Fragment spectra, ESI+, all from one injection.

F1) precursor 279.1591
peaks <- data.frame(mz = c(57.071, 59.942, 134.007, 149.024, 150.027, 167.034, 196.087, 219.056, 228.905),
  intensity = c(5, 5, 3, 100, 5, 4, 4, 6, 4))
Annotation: No confident formula. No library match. RT = 0.0 min

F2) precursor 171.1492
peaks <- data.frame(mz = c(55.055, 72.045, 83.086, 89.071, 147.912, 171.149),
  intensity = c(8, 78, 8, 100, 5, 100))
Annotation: Low-mass fragments fit 89.071 C3H9N2O+, 83.086 C6H11+, 72.045 C3H6NO+. No confident formula. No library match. RT = 0.1 min

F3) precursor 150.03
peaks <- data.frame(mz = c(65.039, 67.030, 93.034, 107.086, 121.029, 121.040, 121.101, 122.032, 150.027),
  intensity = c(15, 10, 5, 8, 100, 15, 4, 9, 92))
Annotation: Low-mass fragments fit 67.030 C3H3N2+. No confident formula. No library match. RT = 0.3 min

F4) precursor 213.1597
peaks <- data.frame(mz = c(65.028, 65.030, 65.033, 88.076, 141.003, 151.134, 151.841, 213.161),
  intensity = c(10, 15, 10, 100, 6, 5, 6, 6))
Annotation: Low-mass fragments fit 88.076 C4H10NO+. No confident formula. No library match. RT = 0.4 min

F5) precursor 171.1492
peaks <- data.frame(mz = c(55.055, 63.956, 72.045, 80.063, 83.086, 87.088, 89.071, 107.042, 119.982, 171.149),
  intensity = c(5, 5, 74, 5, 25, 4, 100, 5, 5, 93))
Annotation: Low-mass fragments fit 89.071 C3H9N2O+, 83.086 C6H11+. No confident formula. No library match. RT = 0.5 min

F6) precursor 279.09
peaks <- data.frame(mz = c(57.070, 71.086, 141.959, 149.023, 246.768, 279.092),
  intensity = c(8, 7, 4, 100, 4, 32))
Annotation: Low-mass fragments fit 71.086 C5H11+, 57.070 C4H9+. No confident formula. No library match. RT = 0.6 min

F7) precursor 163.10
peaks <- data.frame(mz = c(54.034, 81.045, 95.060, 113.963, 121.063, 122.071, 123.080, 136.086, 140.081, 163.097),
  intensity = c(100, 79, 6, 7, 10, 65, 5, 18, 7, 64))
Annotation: Low-mass fragments fit 54.034 C3H4N+. No confident formula. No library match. RT = 0.8 min

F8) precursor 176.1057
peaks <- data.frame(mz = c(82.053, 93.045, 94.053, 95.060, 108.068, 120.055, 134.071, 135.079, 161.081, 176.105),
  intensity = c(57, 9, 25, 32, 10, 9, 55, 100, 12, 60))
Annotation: Low-mass fragments fit 161.081 C7H13O4+. No confident formula. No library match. RT = 0.8 min

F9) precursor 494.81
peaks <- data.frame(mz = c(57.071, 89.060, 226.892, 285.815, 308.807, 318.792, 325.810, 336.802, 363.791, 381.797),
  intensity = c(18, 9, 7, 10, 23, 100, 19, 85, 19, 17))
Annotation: Reads as inorganic or metal-containing ion. RT = 0.8 min

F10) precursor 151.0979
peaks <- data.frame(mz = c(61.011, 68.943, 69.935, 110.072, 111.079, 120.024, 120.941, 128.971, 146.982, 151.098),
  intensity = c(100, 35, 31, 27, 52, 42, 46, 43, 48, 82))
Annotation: Low-mass fragments fit 110.072 C5H8N3+. Possible markers: 110.072 (histidine immonium). No confident formula. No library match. RT = 0.8 min

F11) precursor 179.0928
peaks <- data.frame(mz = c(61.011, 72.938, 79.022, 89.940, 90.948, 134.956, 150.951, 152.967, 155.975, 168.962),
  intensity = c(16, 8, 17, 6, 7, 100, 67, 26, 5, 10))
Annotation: Reads as inorganic or metal-containing ion. RT = 0.8 min

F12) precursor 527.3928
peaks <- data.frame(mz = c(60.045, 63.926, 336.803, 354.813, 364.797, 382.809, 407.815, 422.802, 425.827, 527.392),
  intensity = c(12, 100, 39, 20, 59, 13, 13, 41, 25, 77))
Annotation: No confident formula. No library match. RT = 0.8 min

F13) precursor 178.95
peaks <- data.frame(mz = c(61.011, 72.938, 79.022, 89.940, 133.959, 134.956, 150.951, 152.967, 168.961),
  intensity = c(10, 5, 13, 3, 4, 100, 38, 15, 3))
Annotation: Reads as inorganic or metal-containing ion. RT = 0.8 min

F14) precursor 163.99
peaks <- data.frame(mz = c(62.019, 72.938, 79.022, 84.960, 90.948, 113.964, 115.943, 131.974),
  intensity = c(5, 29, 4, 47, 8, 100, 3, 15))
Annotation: Reads as inorganic or metal-containing ion. RT = 0.8 min

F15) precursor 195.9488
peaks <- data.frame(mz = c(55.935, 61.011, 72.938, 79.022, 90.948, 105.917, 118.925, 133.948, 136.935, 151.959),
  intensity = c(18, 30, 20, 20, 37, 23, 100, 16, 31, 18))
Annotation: Reads as inorganic or metal-containing ion. RT = 0.8 min

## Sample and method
Organism: Euphorbiaceae
Acquired on: Q-Exactive Plus
Preparation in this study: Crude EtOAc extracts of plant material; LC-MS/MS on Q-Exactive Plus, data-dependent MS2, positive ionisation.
Material: plant crude extract
Setting: New Caledonia
Extract: ethyl acetate
Method: Q-Exactive Plus, ddMS2, positive mode
Study: New Caledonian Euphorbiaceae part2
